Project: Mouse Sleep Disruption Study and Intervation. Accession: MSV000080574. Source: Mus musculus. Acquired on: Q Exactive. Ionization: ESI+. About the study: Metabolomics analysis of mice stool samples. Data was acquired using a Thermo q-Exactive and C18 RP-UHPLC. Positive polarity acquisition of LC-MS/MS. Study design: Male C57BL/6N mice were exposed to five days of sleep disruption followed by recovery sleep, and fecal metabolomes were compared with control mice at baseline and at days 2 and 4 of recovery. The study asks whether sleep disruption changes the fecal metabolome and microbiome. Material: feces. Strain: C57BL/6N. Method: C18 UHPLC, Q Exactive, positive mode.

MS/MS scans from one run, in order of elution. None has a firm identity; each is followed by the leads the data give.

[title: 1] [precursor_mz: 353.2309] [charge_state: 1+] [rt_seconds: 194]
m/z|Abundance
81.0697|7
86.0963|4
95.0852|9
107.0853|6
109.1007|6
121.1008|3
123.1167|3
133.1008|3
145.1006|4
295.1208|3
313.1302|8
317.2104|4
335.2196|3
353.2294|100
Mass differences fit H2O to 335.2196, 2 H2O to 317.2104. By mass alone: 145.1006 C11H13+, 123.1167 C9H15+, 121.1008 C9H13+, 109.1007 C8H13+, 107.0853 C8H11+, 95.0852 C7H11+, 86.0963 C5H12N+, 81.0697 C6H9+. No confident formula. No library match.

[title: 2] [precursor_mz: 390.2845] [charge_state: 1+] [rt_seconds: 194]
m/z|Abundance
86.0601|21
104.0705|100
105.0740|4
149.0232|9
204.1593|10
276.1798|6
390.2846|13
By mass alone: 104.0705 C4H10NO2+, 86.0601 C4H8NO+. Ranked ion formulas (unconfirmed): C20H40NO6+ 0.83. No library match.

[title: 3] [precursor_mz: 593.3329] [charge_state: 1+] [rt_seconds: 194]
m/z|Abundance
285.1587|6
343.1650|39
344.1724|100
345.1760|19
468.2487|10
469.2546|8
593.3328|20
Ion C33H45N4O6+, likely [M+H]+ of C33H44N4O6; structure open. Class: Tetrapyrroles and derivatives.
Possible structures for C33H44N4O6 [M+H]+ (probability): 16% CCC1=C(C)C(Cc2[nH]c(C=C3N=C(CC4NC(=O)C(C)C4CC)C(C)=C3CCC(=O)O)c(CCC(=O)O)c2C)NC1=O (in silico); 84% none of these

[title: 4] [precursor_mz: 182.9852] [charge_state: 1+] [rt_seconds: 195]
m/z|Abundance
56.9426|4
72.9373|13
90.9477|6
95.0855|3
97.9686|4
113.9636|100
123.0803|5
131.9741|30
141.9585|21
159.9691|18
Reads as inorganic or metal-containing ion.

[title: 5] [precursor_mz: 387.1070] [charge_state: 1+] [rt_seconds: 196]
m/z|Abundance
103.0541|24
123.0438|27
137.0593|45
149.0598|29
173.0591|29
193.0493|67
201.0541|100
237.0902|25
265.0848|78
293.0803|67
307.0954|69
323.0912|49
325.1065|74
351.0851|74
Mass differences fit 2 H2O to 351.0851, CH2O2 + H2O to 323.0912. By mass alone: 103.0541 C8H7+. No confident formula. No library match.

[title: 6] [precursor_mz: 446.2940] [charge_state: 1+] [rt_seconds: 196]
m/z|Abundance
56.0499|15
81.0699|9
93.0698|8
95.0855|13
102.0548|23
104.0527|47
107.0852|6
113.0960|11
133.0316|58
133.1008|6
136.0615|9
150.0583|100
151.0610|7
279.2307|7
Ion C23H44NO5S+, likely [M+H]+ of C23H43NO5S; structure open. Class: Carboxylic acids and derivatives. A better scan would help confirm this.

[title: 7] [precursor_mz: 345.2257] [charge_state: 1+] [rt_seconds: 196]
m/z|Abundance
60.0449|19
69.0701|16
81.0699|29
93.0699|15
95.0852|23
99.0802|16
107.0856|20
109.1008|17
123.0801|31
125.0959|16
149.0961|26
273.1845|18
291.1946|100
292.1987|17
Mass differences fit 3 H2O to 291.1946. Ion C18H33O6+, likely [M+H]+ of C18H32O6; structure open.
Possible structures for C18H32O6 [M+H]+ (probability): 7% delta14-10-PhytoF, CCC(O)C=CC1OC(C(O)CCCCCCCC(=O)O)CC1O; 6% FA 18:2+4O, CCC(O)C1CC(O)C(C=CC(O)CCCCCCCC(=O)O)O1; 4% delta10-13-PhytoF, CCC1OC(C(O)C=CC(O)CCCCCCCC(=O)O)CC1O; 4% delta14-9-PhytoF, CCC(O)C=CC(O)C1CC(O)C(CCCCCCCC(=O)O)O1; 79% none of these

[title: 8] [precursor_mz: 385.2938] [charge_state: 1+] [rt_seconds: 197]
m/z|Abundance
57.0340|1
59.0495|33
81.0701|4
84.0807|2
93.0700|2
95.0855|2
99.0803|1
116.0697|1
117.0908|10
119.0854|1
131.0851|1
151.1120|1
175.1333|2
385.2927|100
Best ion formula, uncertain: C22H41O5+. A better scan would help confirm this.

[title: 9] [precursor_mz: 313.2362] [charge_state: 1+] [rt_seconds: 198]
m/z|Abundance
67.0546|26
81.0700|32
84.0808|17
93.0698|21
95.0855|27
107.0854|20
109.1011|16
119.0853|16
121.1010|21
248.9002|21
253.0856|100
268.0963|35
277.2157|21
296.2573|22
Mass differences fit 2 H2O to 277.2157. By mass alone: 121.1010 C9H13+, 109.1011 C8H13+, 107.0854 C8H11+, 95.0855 C7H11+, 93.0698 C7H9+, 84.0808 C5H10N+, 81.0700 C6H9+, 67.0546 C5H7+. No confident formula. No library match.

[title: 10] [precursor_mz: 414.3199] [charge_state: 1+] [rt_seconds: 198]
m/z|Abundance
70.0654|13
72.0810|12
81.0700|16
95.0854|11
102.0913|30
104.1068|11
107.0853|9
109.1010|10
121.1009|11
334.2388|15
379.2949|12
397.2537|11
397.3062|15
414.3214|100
Best ion formula, uncertain: C23H44NO5+.

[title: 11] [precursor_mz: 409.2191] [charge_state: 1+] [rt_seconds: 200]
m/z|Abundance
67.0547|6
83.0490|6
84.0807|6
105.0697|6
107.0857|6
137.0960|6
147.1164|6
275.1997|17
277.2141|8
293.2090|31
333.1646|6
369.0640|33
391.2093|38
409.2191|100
Mass differences fit H2O to 391.2093. By mass alone: 147.1164 C11H15+, 107.0857 C8H11+, 105.0697 C8H9+, 84.0807 C5H10N+, 67.0547 C5H7+. No confident formula. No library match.

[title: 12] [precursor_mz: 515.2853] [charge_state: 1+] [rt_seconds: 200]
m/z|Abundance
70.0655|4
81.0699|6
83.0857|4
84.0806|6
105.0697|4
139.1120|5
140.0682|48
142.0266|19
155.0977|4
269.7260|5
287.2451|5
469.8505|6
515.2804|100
By mass alone: 139.1120 C9H15O+, 105.0697 C8H9+, 84.0806 C5H10N+, 83.0857 C6H11+, 81.0699 C6H9+, 70.0655 C4H8N+. No confident formula. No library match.

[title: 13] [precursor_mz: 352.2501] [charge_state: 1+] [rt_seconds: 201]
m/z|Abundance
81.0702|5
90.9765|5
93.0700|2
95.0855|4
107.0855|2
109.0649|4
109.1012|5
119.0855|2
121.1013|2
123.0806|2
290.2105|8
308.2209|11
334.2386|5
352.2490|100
Mass differences fit H2O to 334.2386. Best ion formula, uncertain: C20H34NO4+.

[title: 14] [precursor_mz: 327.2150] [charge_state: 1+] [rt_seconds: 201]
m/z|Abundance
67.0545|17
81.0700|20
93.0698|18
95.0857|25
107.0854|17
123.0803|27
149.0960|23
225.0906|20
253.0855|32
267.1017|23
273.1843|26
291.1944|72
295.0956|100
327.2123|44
Mass differences fit 2 H2O to 291.1944, 3 H2O to 273.1843. Composition C18H31O5+; not identified further.

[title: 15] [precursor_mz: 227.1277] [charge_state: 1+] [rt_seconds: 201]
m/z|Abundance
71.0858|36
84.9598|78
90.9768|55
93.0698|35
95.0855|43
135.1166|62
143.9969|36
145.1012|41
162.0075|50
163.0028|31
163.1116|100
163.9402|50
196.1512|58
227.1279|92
Mass differences fit CH2O2 + H2O to 163.1116, C5H8O4 to 95.0855. By mass alone: 135.1166 C10H15+, 95.0855 C7H11+, 93.0698 C7H9+, 71.0858 C5H11+. No confident formula. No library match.

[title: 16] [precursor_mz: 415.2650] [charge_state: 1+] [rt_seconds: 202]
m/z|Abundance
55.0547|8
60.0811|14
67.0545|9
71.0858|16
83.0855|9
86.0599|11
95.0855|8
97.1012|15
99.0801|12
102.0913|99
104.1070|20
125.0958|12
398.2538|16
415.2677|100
By mass alone: 104.1070 C5H14NO+, 97.1012 C7H13+, 95.0855 C7H11+, 86.0599 C4H8NO+, 83.0855 C6H11+, 71.0858 C5H11+, 67.0545 C5H7+, 60.0811 C3H10N+. No confident formula. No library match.

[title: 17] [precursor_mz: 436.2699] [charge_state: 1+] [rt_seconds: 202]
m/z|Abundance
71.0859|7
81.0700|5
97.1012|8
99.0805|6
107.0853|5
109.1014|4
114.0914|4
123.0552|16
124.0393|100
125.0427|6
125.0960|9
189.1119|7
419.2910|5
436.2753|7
By mass alone: 97.1012 C7H13+, 71.0859 C5H11+. No confident formula. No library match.

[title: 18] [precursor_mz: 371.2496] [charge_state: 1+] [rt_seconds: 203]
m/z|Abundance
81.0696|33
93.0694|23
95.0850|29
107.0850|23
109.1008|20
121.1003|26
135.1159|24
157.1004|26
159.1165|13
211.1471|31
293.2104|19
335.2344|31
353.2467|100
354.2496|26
By mass alone: 159.1165 C12H15+, 157.1004 C12H13+, 135.1159 C10H15+, 109.1008 C8H13+, 107.0850 C8H11+, 95.0850 C7H11+, 93.0694 C7H9+, 81.0696 C6H9+. No confident formula. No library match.

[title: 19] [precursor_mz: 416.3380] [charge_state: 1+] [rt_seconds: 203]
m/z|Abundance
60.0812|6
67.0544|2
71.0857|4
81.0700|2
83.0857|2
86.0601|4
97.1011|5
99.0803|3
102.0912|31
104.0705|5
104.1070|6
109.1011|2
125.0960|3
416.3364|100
Best ion formula, uncertain: C23H46NO5+.

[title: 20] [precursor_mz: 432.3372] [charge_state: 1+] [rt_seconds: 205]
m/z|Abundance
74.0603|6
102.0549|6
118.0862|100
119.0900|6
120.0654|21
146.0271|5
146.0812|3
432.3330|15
By mass alone: 120.0654 C4H10NO3+, 118.0862 C5H12NO2+, 102.0549 C4H8NO2+, 74.0603 C3H8NO+. No confident formula. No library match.

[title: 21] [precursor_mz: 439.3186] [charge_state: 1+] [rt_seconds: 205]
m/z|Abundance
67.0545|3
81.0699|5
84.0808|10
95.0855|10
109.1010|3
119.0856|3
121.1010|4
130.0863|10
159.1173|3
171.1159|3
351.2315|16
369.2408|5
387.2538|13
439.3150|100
By mass alone: 159.1173 C12H15+, 121.1010 C9H13+, 119.0856 C9H11+, 109.1010 C8H13+, 95.0855 C7H11+, 84.0808 C5H10N+, 81.0699 C6H9+, 67.0545 C5H7+. No confident formula. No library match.

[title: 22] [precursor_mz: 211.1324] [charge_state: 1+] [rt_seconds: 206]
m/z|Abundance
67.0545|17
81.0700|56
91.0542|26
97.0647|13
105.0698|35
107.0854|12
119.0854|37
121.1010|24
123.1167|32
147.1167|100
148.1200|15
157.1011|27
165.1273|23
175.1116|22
Mass differences fit 2 H2O to 175.1116, CH2O2 to 165.1273, 3 H2O to 157.1011, CH2O2 + H2O to 147.1167. A weak lead: FA 12:2;O2, C12H20O4, [M+H-H2O]+.

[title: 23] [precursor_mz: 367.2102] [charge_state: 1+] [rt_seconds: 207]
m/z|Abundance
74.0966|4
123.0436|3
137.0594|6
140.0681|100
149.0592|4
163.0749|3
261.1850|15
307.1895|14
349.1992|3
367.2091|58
Mass differences fit C2H4O2 to 307.1895. Best ion formula, uncertain: C20H31O6+. This ion alone may not settle the call. Some main peaks are unassigned, so the spectrum may be mixed.

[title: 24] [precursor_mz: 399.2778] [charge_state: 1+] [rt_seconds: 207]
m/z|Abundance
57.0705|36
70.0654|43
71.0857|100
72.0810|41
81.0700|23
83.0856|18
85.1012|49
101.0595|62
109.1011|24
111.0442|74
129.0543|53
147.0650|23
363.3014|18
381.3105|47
Best ion formula, uncertain: C18H40NO8+. What was isolated is the M+1 isotope of that ion.

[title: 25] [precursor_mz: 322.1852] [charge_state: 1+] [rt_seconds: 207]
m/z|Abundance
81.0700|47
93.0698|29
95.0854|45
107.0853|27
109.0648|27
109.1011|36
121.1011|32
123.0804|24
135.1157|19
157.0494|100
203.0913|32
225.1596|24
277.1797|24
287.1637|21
Best ion formula, uncertain: C14H28NO7+.

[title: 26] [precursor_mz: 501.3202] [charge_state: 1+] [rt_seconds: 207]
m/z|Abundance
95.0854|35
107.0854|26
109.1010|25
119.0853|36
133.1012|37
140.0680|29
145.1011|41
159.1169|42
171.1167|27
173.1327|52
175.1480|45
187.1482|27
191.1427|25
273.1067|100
Composition C30H45O6+; not identified further.

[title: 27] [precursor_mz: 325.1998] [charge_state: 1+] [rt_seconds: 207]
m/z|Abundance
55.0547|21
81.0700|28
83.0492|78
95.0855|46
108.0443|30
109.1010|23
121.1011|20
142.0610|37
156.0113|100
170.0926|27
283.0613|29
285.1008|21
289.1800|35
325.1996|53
Mass differences fit 2 H2O to 289.1800. Best ion formula, uncertain: C18H29O5+. A better scan would help confirm this.

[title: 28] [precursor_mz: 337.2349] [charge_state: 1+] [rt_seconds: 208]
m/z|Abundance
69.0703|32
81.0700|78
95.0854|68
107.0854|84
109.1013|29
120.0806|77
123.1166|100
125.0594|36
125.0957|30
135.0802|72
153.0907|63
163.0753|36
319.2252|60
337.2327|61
Mass differences fit H2O to 319.2252. By mass alone: 123.1166 C9H15+, 109.1013 C8H13+, 107.0854 C8H11+, 95.0854 C7H11+, 81.0700 C6H9+, 69.0703 C5H9+. Ranked ion formulas (unconfirmed): C20H33O4+ 0.78; C18H34NaO4+ 0.11. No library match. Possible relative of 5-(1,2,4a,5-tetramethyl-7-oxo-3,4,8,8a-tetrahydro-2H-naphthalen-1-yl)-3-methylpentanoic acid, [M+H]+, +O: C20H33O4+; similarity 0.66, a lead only.

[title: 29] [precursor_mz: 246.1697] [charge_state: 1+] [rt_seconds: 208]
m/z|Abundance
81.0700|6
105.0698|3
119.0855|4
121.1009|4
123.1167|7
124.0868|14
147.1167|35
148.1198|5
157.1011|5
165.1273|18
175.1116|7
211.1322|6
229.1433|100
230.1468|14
Mass differences fit NH3 to 229.1433. Likely the lipid FA 12:2;O2 (C12H20O4, [M+NH4]+).
